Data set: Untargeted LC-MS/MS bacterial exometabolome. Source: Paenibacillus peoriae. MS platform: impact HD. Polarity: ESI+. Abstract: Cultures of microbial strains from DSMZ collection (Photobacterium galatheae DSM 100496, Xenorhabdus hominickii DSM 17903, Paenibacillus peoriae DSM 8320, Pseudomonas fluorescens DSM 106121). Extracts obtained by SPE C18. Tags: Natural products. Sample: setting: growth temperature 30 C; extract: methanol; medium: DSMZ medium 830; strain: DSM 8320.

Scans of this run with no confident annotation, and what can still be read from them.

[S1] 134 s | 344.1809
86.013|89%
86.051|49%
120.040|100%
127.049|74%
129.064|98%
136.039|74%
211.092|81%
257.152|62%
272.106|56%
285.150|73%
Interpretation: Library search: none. No confident formula.

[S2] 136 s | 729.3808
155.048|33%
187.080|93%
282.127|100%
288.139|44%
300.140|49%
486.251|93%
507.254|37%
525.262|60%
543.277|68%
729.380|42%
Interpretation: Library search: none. No confident formula.

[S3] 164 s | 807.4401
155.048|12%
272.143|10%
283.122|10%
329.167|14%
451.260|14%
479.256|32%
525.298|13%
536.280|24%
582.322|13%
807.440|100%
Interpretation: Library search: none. No confident formula.

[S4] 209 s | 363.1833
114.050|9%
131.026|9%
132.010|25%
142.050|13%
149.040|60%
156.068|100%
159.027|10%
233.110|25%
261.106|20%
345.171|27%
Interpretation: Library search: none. No confident formula. Losses from the precursor: H2O to 345.171. Fragments with one fitting formula: 142.050 C6H8NO3+.
